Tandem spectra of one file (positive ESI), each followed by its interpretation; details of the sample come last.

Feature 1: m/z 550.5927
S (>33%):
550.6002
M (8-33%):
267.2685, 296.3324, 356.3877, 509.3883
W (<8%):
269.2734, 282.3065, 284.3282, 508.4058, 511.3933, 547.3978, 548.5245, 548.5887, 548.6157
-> Ranked ion formulas (unconfirmed): C37H76NO+ 0.42. RT = 9.9 min

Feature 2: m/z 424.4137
S (>33%):
338.3773 [C23H48N+ loss of C4H6O2]
M (8-33%):
339.3800, 382.4010
W (<8%):
383.4091
-> Composition C27H54NO2+; not identified further. This scan alone may not settle the call. Confidence 0.96. RT = 10.3 min

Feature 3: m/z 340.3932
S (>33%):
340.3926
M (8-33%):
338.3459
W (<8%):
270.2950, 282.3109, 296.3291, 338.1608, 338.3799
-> Tentative composition C23H50N+. RT = 10.4 min

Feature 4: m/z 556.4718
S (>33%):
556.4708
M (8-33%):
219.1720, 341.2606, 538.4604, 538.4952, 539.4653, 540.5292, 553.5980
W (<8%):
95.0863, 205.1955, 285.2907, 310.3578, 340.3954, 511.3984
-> Tentative composition C36H62NO3+. RT = 9.8 min

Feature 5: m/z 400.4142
S (>33%):
282.3148 [C19H40N+], 344.3530 [C21H46NO2+ loss of C4H8]
M (8-33%):
283.3204, 284.3303 [C19H42N+], 300.3261 [C19H42NO+], 345.3458
W (<8%):
128.1448 [C8H18N+], 268.2941, 296.3280, 297.3371, 329.9794, 339.2013, 341.3417 [C22H45O2+ loss of C3H9N], 398.4167
-> Tentative composition C25H54NO2+. This scan alone may not settle the call. Confidence 0.77. RT = 10.4 min

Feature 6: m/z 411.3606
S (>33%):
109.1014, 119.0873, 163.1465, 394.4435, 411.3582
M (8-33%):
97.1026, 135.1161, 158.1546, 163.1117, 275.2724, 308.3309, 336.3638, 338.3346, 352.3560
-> Tentative composition C29H47O+. This scan alone may not settle the call. RT = 9.6 min

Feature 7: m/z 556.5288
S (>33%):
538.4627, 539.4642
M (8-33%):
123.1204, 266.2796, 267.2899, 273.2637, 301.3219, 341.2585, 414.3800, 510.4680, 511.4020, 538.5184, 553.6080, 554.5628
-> Tentative composition C34H70NO4+. RT = 9.8 min

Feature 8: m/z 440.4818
S (>33%):
282.3149 [C19H40N+], 352.3929 [C24H50N+ loss of C5H12O]
M (8-33%):
283.3200, 300.3235, 323.3319, 324.3322, 338.3819, 440.4854 [precursor]
W (<8%):
282.2746, 284.3226, 312.3579, 328.3533, 340.3539, 353.3615
-> Tentative composition C29H62NO+. Confidence 0.84. RT = 10.5 min

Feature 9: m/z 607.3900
S (>33%):
439.2044 [C26H32O4P+], 495.2664 [C30H40O4P+], 496.2687
M (8-33%):
327.0800, 383.1367, 440.2056, 497.2735, 551.3243
W (<8%):
296.3304, 323.1913, 384.1413, 552.3333, 604.6638
-> Tentative composition C38H56O4P+. This scan alone may not settle the call. Confidence 0.76. RT = 9.6 min

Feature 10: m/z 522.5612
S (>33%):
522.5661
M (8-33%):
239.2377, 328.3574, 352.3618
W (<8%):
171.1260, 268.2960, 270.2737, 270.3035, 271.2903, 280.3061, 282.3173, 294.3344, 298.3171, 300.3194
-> Tentative composition C35H72NO+. This scan alone may not settle the call. RT = 10.8 min

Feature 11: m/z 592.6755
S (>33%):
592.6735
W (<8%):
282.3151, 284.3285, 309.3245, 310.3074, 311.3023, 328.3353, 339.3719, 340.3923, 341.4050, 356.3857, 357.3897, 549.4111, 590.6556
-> Composition C41H86N+; not identified further. This scan alone may not settle the call. RT = 10.1 min

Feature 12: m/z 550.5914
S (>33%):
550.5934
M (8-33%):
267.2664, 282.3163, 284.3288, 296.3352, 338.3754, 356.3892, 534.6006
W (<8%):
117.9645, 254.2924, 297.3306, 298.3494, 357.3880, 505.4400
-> Tentative composition C37H76NO+. RT = 10.6 min

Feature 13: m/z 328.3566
S (>33%):
282.3154 [C19H40N+ loss of C2H6O]
M (8-33%):
283.3199, 328.3579 [precursor]
W (<8%):
174.1841, 184.2108, 212.2367 [C14H30N+], 268.2969
-> Likely formula C21H45NO ([M+H]+, ion C21H46NO+). This scan alone may not settle the call. Confidence 0.84. RT = 10.1 min

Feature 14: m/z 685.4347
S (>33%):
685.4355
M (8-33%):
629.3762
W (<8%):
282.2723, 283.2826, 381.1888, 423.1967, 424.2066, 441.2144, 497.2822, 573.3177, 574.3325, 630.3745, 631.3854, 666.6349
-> Composition C42H63NaO4P+; not identified further. Another ion of the same compound would help confirm this. RT = 9.9 min

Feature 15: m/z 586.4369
S (>33%):
418.2496 [C24H37NO3P+], 474.3123 [C28H45NO3P+]
M (8-33%):
362.1873 [C20H29NO3P+], 419.2544, 475.3158, 530.3749 [C32H53NO3P+ loss of C4H8], 531.3791
W (<8%):
306.1255 [C16H21NO3P+], 476.3191, 586.4382 [precursor]
-> Likely formula C36H60NO3P ([M+H]+, ion C36H61NO3P+). Likely class: Benzene and substituted derivatives. Confidence 0.83. RT = 9.7 min.
Structure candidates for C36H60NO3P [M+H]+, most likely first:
  0.11 CCCCN(CCCC)P(=O)(Oc1ccc(C(C)(C)C)cc1C(C)(C)C)Oc1ccc(C(C)(C)C)cc1C(C)(C)C (in silico)
  0.03 CC(C)(C)c1cc(C(C)(C)C)c(OP(N)(=O)Oc2c(C(C)(C)C)cc(C(C)(C)C)cc2C(C)(C)C)c(C(C)(C)C)c1 (in silico)
  0.86 not listed

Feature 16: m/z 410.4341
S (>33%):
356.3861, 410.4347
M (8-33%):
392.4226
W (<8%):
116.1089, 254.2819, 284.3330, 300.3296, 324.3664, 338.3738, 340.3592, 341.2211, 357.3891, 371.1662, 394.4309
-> Tentative composition C27H56NO+. This scan alone may not settle the call. RT = 10.7 min

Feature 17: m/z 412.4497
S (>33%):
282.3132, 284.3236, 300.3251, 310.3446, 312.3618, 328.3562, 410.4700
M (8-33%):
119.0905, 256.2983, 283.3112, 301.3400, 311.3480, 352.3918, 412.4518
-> Tentative composition C27H58NO+. RT = 10.1 min

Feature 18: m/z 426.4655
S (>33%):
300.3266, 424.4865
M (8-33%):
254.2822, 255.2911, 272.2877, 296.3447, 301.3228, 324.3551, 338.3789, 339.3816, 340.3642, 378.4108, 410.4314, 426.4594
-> Tentative composition C28H60NO+. This scan alone may not settle the call. Some main peaks are unassigned, so the spectrum may be mixed. RT = 10.9 min

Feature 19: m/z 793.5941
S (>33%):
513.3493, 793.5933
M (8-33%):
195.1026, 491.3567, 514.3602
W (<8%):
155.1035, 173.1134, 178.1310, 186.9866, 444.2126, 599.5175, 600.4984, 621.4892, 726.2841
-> Tentative composition C48H82NaO7+. This scan alone may not settle the call. RT = 10.9 min

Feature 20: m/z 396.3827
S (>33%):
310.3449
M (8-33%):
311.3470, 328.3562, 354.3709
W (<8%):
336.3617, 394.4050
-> Tentative composition C25H50NO2+. This scan alone may not settle the call. RT = 9.6 min

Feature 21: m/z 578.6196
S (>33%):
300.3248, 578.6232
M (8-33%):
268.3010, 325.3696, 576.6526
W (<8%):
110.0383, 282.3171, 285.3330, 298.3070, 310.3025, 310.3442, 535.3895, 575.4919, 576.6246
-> Tentative composition C39H80NO+. This scan alone may not settle the call. RT = 10.6 min

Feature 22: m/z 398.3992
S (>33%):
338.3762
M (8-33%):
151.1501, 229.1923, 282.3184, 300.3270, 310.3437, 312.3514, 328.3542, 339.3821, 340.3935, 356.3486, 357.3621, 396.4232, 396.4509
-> Composition C25H52NO2+; not identified further. This scan alone may not settle the call. RT = 10.1 min

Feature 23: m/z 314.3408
S (>33%):
282.3158 [C19H40N+ loss of CH4O]
M (8-33%):
226.2532 [C15H32N+ loss of C5H12O], 244.2639 [C15H34NO+ loss of C5H10], 283.3152, 314.3392 [precursor]
W (<8%):
170.1917 [C11H24N+], 198.2193, 227.2544, 268.2994 [C18H38N+ loss of C2H6O]
-> Tentative composition C20H44NO+. This scan alone may not settle the call. Confidence 0.80. RT = 9.7 min

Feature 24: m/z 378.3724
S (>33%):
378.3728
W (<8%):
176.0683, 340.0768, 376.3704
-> Tentative composition C25H48NO+. This scan alone may not settle the call. RT = 10.4 min

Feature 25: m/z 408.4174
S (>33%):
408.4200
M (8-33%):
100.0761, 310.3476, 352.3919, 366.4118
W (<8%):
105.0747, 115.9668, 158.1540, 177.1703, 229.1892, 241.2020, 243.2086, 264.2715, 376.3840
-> Tentative composition C27H54NO+. This scan alone may not settle the call. RT = 9.8 min

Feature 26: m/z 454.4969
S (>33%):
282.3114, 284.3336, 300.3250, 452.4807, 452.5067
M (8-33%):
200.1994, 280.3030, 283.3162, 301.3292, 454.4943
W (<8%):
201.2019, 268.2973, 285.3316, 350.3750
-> Tentative composition C30H64NO+. This scan alone may not settle the call. RT = 10.6 min

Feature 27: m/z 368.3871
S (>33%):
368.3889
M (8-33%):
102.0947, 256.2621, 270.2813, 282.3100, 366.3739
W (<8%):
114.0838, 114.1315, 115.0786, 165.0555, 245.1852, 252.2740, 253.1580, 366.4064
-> Tentative composition C24H50NO+. RT = 9.6 min

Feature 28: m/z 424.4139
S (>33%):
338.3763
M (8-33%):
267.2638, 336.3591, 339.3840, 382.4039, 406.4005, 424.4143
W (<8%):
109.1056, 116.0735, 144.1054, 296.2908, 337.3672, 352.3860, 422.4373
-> Composition C27H54NO2+; not identified further. RT = 10.0 min

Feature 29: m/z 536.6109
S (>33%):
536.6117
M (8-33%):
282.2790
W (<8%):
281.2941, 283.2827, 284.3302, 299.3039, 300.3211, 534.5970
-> Tentative composition C37H78N+. RT = 10.4 min

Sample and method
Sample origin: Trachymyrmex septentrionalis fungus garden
Instrument: maXis
Extract: dichloromethane:methanol 2:1
Material: fungus garden
Method: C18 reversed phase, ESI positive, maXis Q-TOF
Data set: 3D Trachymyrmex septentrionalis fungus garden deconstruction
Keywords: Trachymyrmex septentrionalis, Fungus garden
